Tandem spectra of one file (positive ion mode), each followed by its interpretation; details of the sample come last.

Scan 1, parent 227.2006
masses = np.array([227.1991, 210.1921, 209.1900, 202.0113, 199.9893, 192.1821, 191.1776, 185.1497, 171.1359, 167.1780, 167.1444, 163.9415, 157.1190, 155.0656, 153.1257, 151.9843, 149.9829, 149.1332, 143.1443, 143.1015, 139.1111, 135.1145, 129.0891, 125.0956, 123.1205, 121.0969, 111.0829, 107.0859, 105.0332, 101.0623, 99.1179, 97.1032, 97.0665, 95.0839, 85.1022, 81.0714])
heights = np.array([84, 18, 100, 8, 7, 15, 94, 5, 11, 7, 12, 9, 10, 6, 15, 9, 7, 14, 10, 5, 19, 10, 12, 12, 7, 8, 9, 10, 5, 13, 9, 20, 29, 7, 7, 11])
assignment = ["C14H27O2+ precursor", "", "C14H25O+ (H2O lost)", "", "", "", "C14H23+ (2 H2O lost)", "", "", "C12H23+ (C2H4O2 lost)", "", "", "", "", "", "", "", "C11H17+ (C3H10O2 lost)", "", "", "C9H15O+ (C5H12O lost)", "", "", "C8H13O+", "", "", "", "C8H11+", "", "", "C7H15+", "", "", "", "C6H13+", ""]
Assignment: Ion C14H27O2+, likely [M+H]+ of C14H26O2; structure open. This scan alone may not settle the call. Confidence 0.89. Elutes at 6.5 min.

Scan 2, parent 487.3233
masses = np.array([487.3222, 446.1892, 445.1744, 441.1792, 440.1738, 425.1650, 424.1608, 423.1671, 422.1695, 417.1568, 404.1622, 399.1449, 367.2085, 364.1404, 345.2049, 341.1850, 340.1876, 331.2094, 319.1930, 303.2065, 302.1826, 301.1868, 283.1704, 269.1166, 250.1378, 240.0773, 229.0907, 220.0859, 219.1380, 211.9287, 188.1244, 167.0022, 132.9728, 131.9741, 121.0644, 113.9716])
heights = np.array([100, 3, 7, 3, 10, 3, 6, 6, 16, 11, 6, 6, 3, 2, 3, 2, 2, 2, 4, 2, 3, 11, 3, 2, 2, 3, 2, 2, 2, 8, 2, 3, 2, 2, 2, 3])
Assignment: Ion formula probably C24H48NaO8+. Another ion of the same compound would help confirm this. Elutes at 6.4 min.

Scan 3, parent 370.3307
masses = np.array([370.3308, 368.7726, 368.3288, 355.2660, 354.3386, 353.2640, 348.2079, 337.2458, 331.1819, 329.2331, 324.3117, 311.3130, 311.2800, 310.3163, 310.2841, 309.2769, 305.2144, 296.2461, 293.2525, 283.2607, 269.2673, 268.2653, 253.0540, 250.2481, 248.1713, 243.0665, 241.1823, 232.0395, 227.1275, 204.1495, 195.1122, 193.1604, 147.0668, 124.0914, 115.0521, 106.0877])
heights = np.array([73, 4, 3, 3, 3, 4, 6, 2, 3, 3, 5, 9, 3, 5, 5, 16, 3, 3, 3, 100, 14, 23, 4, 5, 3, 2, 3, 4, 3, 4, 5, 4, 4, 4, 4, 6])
assignment = ["C22H44NO3+ precursor", "", "", "", "", "", "", "", "", "", "", "", "", "", "", "C20H37O2+ (C2H7NO lost)", "", "", "", "C18H35O2+ (C4H9NO lost)", "", "C17H34NO+", "", "", "", "", "", "", "", "", "", "", "", "", "", ""]
Assignment: Ion formula probably C22H44NO3+. Confidence 0.82. Elutes at 6.4 min.

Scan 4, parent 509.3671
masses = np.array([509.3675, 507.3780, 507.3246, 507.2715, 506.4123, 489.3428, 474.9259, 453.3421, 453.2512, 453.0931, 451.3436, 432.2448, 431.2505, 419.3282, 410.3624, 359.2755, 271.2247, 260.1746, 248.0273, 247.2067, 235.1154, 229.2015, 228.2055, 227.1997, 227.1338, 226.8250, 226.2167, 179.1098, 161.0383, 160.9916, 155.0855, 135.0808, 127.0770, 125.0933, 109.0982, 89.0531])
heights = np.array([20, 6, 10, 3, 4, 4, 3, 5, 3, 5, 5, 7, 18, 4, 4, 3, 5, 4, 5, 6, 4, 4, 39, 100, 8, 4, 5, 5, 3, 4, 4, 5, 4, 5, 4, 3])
assignment = ["C26H53O9+ precursor", "", "", "", "", "", "", "C23H49O8+ (C3H4O lost)", "", "", "", "", "", "", "", "", "C16H31O3+", "", "", "C17H27O+", "", "", "", "C14H27O2+", "", "", "", "", "", "CH5O9+", "C12H11+", "C9H11O+", "", "", "", ""]
Assignment: Ion C26H53O9+, likely [M+H]+ of C26H52O9; structure open. Likely class: Fatty Acyls. Confidence 0.75. Elutes at 6.4 min.
Possible structures for C26H52O9 [M+H]+ (probability): CCCCCCCCCCCC(=O)OCCOCCOCCOCCOCCOCCOCCO: 0.38; C=C(COCCOCCOCCOCCOCCOCCO)OCOCCCCCCCCCC: 0.03; other: 0.59

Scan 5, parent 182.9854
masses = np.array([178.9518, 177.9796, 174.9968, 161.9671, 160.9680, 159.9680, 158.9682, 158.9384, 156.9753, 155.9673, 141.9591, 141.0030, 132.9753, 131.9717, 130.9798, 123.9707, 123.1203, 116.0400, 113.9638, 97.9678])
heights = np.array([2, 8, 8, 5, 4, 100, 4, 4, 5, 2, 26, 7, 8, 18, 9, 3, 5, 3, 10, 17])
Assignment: Likely inorganic or metal-containing ion. Confidence 0.80. Elutes at 6.5 min.

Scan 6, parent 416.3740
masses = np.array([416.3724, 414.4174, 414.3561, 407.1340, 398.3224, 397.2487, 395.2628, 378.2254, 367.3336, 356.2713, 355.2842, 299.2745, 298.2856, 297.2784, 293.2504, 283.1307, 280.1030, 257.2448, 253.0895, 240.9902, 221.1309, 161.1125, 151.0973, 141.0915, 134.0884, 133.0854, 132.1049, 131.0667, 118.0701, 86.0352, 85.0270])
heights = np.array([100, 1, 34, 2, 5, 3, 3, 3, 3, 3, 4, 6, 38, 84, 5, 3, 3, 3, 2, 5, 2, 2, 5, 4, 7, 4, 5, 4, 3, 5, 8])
assignment = ["C24H50NO4+ precursor", "", "", "", "", "", "", "", "", "", "", "C22H35+", "", "C19H37O2+", "", "", "", "", "", "", "", "", "C6H15O4+", "C8H13O2+", "", "", "", "", "", "", "C4H5O2+"]
Assignment: Ion formula probably C24H50NO4+. This scan alone may not settle the call. Confidence 0.72. Elutes at 6.6 min.

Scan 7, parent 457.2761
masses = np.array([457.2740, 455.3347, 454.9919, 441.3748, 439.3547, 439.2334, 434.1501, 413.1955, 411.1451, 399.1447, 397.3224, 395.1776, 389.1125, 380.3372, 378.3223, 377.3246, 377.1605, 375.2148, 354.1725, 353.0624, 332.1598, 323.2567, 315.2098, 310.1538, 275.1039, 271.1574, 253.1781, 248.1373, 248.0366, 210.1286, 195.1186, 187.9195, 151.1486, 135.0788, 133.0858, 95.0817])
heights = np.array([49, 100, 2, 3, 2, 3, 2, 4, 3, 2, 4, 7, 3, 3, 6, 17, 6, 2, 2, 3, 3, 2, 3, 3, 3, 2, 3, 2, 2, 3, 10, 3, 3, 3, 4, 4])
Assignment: Ion formula probably C22H42NaO8+. This scan alone may not settle the call. Some main peaks are unassigned, so the spectrum may be mixed. Elutes at 6.4 min.

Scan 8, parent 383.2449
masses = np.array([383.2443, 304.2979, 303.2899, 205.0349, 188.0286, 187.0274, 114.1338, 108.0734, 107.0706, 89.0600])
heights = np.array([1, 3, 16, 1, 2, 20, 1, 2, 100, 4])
assignment = ["C18H39O6S+ precursor", "", "C18H39O3+ (SO3 lost)", "", "", "C4H11O6S+", "", "", "C4H11O3+", "C4H9O2+"]
Assignment: [M+H]+ of C18H38O6S; probably 2-(2-tetradecoxyethoxy)ethyl hydrogen sulfate, CCCCCCCCCCCCCCOCCOCCOS(=O)(=O)O or a near isomer. Confidence 0.75. Elutes at 6.5 min.
Possible structures for C18H38O6S [M+H]+ (probability): 2-(2-tetradecoxyethoxy)ethyl hydrogen sulfate, CCCCCCCCCCCCCCOCCOCCOS(=O)(=O)O: 0.75; other: 0.25

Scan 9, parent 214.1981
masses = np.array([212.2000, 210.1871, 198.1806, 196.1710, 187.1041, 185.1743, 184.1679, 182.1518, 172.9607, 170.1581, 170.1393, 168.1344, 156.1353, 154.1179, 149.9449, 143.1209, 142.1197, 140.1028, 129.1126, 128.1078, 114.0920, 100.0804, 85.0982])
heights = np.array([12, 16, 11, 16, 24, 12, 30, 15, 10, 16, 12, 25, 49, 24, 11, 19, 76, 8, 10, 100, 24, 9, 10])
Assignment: Unknown. Elutes at 6.4 min.

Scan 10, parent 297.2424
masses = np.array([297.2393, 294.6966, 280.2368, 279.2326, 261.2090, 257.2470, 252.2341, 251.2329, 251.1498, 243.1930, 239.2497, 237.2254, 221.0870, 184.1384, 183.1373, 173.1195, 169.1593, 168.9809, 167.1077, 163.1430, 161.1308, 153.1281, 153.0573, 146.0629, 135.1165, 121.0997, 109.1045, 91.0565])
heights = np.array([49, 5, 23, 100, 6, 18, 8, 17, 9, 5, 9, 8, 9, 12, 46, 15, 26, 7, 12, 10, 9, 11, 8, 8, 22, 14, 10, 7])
assignment = ["C18H33O3+ precursor", "", "", "C18H31O2+ (H2O lost)", "", "", "", "", "", "", "", "", "", "", "C11H19O2+", "", "C11H21O+", "", "C10H15O2+", "", "", "C10H17O+", "", "", "C10H15+", "C9H13+", "", ""]
Assignment: Ion C18H33O3+, likely [M+H]+ of C18H32O3; structure open. Confidence 0.80. Elutes at 6.4 min.

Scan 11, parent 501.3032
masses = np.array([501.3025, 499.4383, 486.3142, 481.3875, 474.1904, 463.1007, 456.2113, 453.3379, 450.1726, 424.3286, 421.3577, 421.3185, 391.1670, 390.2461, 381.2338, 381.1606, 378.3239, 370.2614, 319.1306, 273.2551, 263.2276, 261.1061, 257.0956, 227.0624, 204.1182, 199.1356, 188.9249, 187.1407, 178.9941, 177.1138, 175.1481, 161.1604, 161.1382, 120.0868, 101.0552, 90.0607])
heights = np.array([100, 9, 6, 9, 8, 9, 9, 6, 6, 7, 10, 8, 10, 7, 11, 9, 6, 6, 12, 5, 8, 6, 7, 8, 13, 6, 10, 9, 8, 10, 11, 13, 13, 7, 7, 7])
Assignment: Composition C24H46NaO9+; not identified further. This scan alone may not settle the call. Elutes at 6.4 min.

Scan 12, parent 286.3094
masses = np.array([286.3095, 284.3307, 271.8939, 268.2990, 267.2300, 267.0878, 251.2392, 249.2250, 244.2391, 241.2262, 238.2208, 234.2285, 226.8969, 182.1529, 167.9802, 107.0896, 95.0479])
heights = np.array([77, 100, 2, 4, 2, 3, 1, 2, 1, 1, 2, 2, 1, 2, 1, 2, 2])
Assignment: Ion formula probably C18H40NO+. This scan alone may not settle the call. Elutes at 6.4 min.

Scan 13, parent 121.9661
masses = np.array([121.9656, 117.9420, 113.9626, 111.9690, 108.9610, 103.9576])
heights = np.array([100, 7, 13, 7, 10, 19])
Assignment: Likely inorganic or metal-containing ion. Confidence 0.80. Elutes at 6.5 min.

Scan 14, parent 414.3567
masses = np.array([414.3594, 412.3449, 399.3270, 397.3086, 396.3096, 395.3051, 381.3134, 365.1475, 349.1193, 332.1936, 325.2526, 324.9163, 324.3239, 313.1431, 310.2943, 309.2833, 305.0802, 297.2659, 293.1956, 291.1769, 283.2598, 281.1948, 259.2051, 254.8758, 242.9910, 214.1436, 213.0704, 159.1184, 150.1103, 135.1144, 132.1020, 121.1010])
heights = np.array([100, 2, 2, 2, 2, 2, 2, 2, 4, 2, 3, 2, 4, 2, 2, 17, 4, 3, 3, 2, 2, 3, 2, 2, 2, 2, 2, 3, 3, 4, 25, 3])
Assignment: Composition C24H48NO4+; not identified further. Elutes at 6.4 min.

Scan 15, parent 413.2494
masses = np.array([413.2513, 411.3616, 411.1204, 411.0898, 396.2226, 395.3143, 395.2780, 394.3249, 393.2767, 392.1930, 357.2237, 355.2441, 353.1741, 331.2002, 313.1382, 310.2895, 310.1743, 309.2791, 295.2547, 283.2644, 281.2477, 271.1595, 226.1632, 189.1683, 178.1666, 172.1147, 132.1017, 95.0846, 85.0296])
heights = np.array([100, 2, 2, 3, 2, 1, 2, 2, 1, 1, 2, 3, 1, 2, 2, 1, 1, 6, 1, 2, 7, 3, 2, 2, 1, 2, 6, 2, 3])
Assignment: Mass differences fit NH3 to 396.2226. Tentative formulas, best first: C21H37N2O4S+ 0.09. Elutes at 6.4 min.

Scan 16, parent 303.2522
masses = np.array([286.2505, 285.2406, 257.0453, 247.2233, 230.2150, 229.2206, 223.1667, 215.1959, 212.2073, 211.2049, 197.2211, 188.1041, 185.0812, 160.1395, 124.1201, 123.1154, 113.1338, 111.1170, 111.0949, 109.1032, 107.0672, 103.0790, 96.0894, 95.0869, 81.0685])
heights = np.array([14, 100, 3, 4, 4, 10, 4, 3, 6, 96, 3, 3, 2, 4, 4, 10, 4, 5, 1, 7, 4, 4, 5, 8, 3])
assignment = ["", "C17H33O3+ (H2O lost)", "", "", "", "", "", "", "", "C14H27O+ (C3H8O3 lost)", "", "", "", "", "", "C9H15+", "", "C8H15+", "", "", "", "", "", "", ""]
Assignment: A weak lead: MG 14:0, C17H34O4, [M+H]+. This scan alone may not settle the call. Confidence 0.53. Elutes at 6.5 min.

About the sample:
Organism: Homo sapiens
Instrument: maXis
Preparation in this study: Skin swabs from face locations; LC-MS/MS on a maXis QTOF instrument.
Treatment: Colgate facial cleanser
Material: facial skin swab
Time: day 14, 88 hours after use
Study: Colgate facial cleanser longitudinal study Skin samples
